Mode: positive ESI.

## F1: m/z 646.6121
262.2529: 100 [C18H32N+] / 264.2686: 55 [C18H34N+] / 263.2567: 18 / 265.2721: 10 / 57.0707: 9 [C4H9+] / 147.1171: 8 [C11H15+] / 622.1482: 6 / 591.2403: 6 / 457.3160: 6 / 372.3802: 6 / 64.8876: 5 / 81.0703: 5 [C6H9+] / 220.1736: 5 / 107.0398: 5 / 51.9363: 4
Identity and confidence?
C42H80NO3+; most likely C42H79NO3 as [M+H]+. No structure assigned. This scan alone may not settle the call. Estimated probability 0.91. tR 7.6 min.

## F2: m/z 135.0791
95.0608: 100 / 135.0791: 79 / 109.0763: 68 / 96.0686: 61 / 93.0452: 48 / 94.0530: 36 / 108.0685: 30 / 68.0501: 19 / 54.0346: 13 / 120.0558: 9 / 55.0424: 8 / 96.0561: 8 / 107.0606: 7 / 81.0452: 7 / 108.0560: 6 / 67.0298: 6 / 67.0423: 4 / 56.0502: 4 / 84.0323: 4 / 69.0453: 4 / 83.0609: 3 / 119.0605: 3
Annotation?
Precursor loses HCN to 108.0685. Small ions: 120.0558 C6H6N3+, 108.0560 C5H6N3+, 107.0606 C6H7N2+, 96.0561 C4H6N3+, 95.0608 C5H7N2+, 93.0452 C5H5N2+, 81.0452 C4H5N2+, 68.0501 C4H6N+, 67.0298 C3H3N2+. No confident formula. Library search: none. tR 7.7 min.

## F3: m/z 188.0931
148.0869: 100 [C8H10N3+ (CN2 lost)] / 107.0607: 83 [C6H7N2+ (C3H3N3 lost)] / 149.0822: 54 [C7H9N4+ (C2HN lost)] / 67.0298: 38 [C3H3N2+ (C6H7N3 lost)] / 147.0665: 38 [C7H7N4+ (C2H3N lost)] / 188.0932: 24 [precursor] / 147.0791: 24 [C8H9N3+•] / 106.0529: 21 [C6H6N2+•] / 66.0345: 20 [C4H4N+ (C5H6N4 lost)] / 80.0500: 13 [C5H6N+ (C4H4N4 lost)] / 122.0714: 11 [C6H8N3+ (C3H2N2 lost)] / 120.0558: 11 [C6H6N3+ (C3H4N2 lost)] / 165.0771: 11 / 108.0559: 9 [C5H6N3+ (C4H4N2 lost)] / 106.0404: 9 [C5H4N3+ (C4H6N2 lost)] / 106.9049: 9 / 161.0822: 9 [C8H9N4+ (HCN lost)] / 124.0871: 8 / 146.0712: 8 [C8H8N3+ (CH2N2 lost)] / 173.0822: 7 / 65.0267: 6 / 81.0454: 6 [C4H5N2+ (C5H5N3 lost)]
Identity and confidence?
Tentative composition C9H10N5+. This spectrum alone may not be enough to confirm it. Estimated probability 0.82. tR 7.7 min.

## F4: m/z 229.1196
188.1057: 100 [C10H12N4+•] / 147.0665: 95 [C7H7N4+ (C4H6N2 lost)] / 229.1196: 51 [precursor] / 188.0933: 46 [C9H10N5+ (C2H3N lost)] / 187.0977: 34 [C10H11N4+ (CH2N2 lost)] / 106.0402: 28 [C5H4N3+ (C6H9N3 lost)] / 161.0824: 22 [C8H9N4+ (C3H4N2 lost)] / 147.0792: 19 [C8H9N3+•] / 149.0824: 17 [C7H9N4+ (C4H4N2 lost)] / 148.0869: 15 [C8H10N3+ (C3H3N3 lost)] / 163.0979: 13 [C8H11N4+ (C3H2N2 lost)] / 165.9626: 13 / 134.0714: 12 [C7H8N3+ (C4H5N3 lost)] / 189.1140: 12 [C10H13N4+ (CN2 lost)] / 81.0453: 11 [C4H5N2+ (C7H8N4 lost)] / 190.1093: 10 / 110.0717: 9 [C5H8N3+ (C6H5N3 lost)] / 212.0929: 8 [C11H10N5+ (NH3 lost)] / 106.0530: 7 / 67.0298: 7 [C3H3N2+ (C8H10N4 lost)] / 206.1035: 6 / 177.1128: 6
Annotation?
Tentative composition C11H13N6+. This spectrum alone may not be enough to confirm it. Estimated probability 0.68. tR 7.8 min.

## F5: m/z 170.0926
100.1125: 100 / 124.0871: 88 [C6H10N3+ (CH2O2 lost)] / 83.0609: 73 [C4H7N2+ (C3H5NO2 lost)] / 59.0611: 70 [C2H7N2+ (C5H5NO2 lost)] / 111.0919: 53 [C6H11N2+ (CHNO2 lost)] / 97.0766: 24 [C5H9N2+ (C2H3NO2 lost)] / 72.0816: 24 [C4H10N+ (C3H2N2O2 lost)] / 89.0716: 21 [C3H9N2O+ (C4H3NO lost)] / 98.0721: 21 [C4H8N3+ (C3H4O2 lost)] / 142.0977: 19 [C6H12N3O+ (CO lost)] / 99.0923: 18 [C5H11N2+ (C2HNO2 lost)] / 56.0503: 17 [C3H6N+ (C4H6N2O2 lost)] / 126.1027: 17 [C6H12N3+ (CO2 lost)] / 152.1185: 17 / 86.0972: 16 [C5H12N+ (C2N2O2 lost)] / 72.0452: 15 [C3H6NO+ (C4H6N2O lost)] / 125.0713: 15 [C6H9N2O+ (CH3NO lost)] / 144.0558: 14 / 85.0767: 14 [C4H9N2+ (C3H3NO2 lost)] / 154.1342: 14 / 84.0451: 13 [C4H6NO+ (C3H6N2O lost)] / 110.0717: 13 [C5H8N3+ (C2H4O2 lost)]
Identity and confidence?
C7H12N3O2+; most likely C7H11N3O2 as [M+H]+. No structure assigned. Estimated probability 0.79. tR 7.8 min.
Structure candidates, most likely first: 1-Methyl-L-histidine, Cn1cnc(CC(N)C(=O)O)c1 as [M+H]+, p=6%; 3-methylhistidine, C[n+]1c[nH]cc1CC(N)C(=O)O as [M+H]+, p=6%; 2-(1H-imidazol-5-ylmethylamino)propanoic acid, CC(NCc1cnc[nH]1)C(=O)O as [M+H]+, p=4%; none of these, p=84%

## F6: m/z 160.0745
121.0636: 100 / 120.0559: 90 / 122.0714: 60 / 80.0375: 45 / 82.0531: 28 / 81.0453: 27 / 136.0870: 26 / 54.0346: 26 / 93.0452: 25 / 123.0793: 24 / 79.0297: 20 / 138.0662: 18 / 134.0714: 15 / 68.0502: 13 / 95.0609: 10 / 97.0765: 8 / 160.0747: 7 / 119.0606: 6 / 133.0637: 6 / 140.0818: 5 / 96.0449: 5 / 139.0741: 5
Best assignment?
Small ions: 120.0559 C6H6N3+, 119.0606 C7H7N2+, 96.0449 C5H6NO+, 93.0452 C5H5N2+, 81.0453 C4H5N2+, 68.0502 C4H6N+, 54.0346 C3H4N+. No confident formula. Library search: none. tR 7.8 min.

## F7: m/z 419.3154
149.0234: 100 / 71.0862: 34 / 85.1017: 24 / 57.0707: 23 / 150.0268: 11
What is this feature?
Formula candidates: C26H43O4+, score 0.90. The first would be C26H42O4 as [M+H]+. Assuming C26H43O4+: peaks explained: 149.0234 C8H5O3+, 85.1017 C6H13+, 71.0862 C5H11+, 57.0707 C4H9+. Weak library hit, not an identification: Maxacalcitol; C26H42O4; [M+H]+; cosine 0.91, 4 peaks. tR 7.8 min.

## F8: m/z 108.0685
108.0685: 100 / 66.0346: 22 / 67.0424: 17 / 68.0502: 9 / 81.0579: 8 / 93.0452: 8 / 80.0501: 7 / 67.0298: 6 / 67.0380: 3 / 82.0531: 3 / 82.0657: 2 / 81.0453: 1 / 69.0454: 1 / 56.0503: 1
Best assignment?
Precursor loses HCN to 81.0579. Small ions: 93.0452 C5H5N2+, 81.0453 C4H5N2+, 80.0501 C5H6N+, 68.0502 C4H6N+, 67.0298 C3H3N2+, 66.0346 C4H4N+. No confident formula. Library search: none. tR 7.9 min.

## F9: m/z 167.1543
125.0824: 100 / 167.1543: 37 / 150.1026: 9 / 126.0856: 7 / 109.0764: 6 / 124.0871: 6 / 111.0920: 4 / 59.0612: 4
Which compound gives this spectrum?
Tentative composition C10H19N2+. This scan alone may not settle the call. Much of the strong signal is not assigned to this ion. tR 7.9 min.

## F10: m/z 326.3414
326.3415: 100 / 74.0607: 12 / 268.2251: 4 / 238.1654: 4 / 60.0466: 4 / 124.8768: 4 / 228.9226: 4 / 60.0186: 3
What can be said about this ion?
The ion is C21H44NO+. This scan alone may not settle the call. tR 7.9 min.

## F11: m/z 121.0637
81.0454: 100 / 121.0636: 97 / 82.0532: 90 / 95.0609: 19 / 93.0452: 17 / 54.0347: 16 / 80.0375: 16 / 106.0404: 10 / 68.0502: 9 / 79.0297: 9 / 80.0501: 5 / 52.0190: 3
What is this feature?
Small ions: 106.0404 C5H4N3+, 93.0452 C5H5N2+, 81.0454 C4H5N2+, 80.0501 C5H6N+, 79.0297 C4H3N2+, 68.0502 C4H6N+, 54.0347 C3H4N+. No confident formula. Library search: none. tR 7.9 min.

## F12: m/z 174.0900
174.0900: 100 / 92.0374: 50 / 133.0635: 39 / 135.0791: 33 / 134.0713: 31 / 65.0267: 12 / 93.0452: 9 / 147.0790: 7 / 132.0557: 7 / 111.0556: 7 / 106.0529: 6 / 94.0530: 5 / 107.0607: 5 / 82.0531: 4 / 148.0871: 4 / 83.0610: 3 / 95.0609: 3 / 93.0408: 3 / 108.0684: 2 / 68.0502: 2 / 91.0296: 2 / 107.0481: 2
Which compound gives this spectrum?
Precursor loses HCN to 147.0790. Small ions: 134.0713 C7H8N3+, 132.0557 C7H6N3+, 107.0607 C6H7N2+, 95.0609 C5H7N2+. No confident formula. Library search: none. tR 8.0 min.

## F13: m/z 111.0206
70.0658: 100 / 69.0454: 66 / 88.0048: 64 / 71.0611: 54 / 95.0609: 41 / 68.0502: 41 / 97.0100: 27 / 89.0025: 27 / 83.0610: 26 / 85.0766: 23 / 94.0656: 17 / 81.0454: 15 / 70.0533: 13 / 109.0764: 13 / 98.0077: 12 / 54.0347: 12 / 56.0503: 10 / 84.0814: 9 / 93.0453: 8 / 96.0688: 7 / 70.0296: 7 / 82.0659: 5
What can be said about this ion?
No confident formula. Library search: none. tR 8.0 min.

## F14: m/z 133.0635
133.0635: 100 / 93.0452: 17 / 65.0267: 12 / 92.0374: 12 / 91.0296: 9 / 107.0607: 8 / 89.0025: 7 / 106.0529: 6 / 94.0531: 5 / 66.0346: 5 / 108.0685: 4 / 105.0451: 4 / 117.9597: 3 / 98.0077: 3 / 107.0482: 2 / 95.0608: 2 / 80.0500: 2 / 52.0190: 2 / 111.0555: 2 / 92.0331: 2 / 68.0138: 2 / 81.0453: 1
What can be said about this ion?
Precursor loses HCN to 106.0529. Small ions: 105.0451 C6H5N2+, 93.0452 C5H5N2+, 91.0296 C5H3N2+, 81.0453 C4H5N2+, 80.0500 C5H6N+, 66.0346 C4H4N+. No confident formula. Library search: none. tR 8.1 min.

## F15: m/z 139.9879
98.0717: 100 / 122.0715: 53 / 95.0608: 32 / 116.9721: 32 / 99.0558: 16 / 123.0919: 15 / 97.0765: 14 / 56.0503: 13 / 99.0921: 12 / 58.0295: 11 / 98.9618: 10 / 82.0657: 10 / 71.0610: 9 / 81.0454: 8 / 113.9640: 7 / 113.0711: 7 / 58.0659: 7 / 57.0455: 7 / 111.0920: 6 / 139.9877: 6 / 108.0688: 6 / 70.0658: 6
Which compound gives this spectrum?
Reads as inorganic or metal-containing ion. This scan alone may not settle the call. Estimated probability 0.78. tR 8.1 min.

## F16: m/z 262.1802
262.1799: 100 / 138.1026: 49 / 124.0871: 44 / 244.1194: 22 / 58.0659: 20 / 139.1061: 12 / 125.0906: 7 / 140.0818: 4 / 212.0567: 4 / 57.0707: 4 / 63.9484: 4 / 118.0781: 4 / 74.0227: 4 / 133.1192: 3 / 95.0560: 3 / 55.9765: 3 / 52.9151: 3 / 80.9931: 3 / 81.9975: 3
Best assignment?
The ion is C16H24NO2+. This scan alone may not settle the call. tR 8.2 min.

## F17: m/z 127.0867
111.0920: 100 / 127.0867: 95 [precursor] / 59.0612: 61 [C2H7N2+ (C4H4O lost)] / 70.0658: 60 [C4H8N+ (C2H3NO lost)] / 85.0766: 44 [C4H9N2+ (C2H2O lost)] / 86.0970: 36 / 86.0606: 25 [C4H8NO+ (C2H3N lost)] / 109.0764: 20 [C6H9N2+ (H2O lost)] / 69.0342: 17 [C4H5O+ (C2H6N2 lost)] / 85.0402: 17 [C3H5N2O+ (C3H6 lost)] / 58.0659: 15 [C3H8N+ (C3H3NO lost)] / 83.0610: 13 [C4H7N2+ (C2H4O lost)] / 60.0452: 12 [C2H6NO+ (C4H5N lost)] / 111.0557: 12 [C5H7N2O+ (CH4 lost)] / 68.0502: 11 [C4H6N+ (C2H5NO lost)] / 84.0813: 10 [C5H10N+ (HNCO lost)] / 85.0483: 10 / 110.0715: 10 / 84.0450: 9 [C4H6NO+ (C2H5N lost)] / 110.0605: 8 [C6H8NO+ (NH3 lost)] / 86.9415: 8 / 87.0922: 7
Identity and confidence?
The ion is C6H11N2O+. Estimated probability 1.00. tR 8.2 min.

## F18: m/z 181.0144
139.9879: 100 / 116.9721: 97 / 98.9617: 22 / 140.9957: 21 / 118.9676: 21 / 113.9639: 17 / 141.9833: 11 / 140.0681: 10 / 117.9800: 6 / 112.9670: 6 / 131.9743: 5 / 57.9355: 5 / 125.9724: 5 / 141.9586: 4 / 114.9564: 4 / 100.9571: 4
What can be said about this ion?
Reads as inorganic or metal-containing ion. Estimated probability 0.80. tR 8.2 min.

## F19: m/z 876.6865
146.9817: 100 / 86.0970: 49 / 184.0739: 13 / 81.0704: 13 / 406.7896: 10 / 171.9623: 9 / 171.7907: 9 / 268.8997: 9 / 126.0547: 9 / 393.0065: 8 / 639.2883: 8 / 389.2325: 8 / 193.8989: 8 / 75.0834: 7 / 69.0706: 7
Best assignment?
Small ions: 86.0970 C5H12N+, 81.0704 C6H9+, 69.0706 C5H9+. No confident formula. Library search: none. tR 8.2 min.

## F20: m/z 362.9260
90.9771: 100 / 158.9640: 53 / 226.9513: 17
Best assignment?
Reads as inorganic or metal-containing ion. Estimated probability 0.80. tR 8.2 min.

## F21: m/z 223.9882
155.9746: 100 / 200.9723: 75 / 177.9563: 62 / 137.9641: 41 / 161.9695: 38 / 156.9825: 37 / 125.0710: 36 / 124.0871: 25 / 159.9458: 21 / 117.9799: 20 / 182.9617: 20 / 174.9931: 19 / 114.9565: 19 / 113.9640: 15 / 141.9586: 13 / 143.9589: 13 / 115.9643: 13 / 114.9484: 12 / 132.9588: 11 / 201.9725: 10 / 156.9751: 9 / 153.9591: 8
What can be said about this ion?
Reads as inorganic or metal-containing ion. Estimated probability 0.80. tR 8.3 min.

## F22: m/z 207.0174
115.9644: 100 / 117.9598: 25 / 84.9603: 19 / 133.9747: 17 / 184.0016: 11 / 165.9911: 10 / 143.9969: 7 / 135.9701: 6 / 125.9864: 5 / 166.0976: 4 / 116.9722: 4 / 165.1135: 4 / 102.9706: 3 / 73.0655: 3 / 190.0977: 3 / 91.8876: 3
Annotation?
Reads as inorganic or metal-containing ion. Estimated probability 0.80. tR 8.3 min.

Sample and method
Instrument: Q Exactive
Study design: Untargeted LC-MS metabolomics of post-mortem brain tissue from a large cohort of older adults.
Run type: blank
Project: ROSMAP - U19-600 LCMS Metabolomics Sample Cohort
Tags: brain
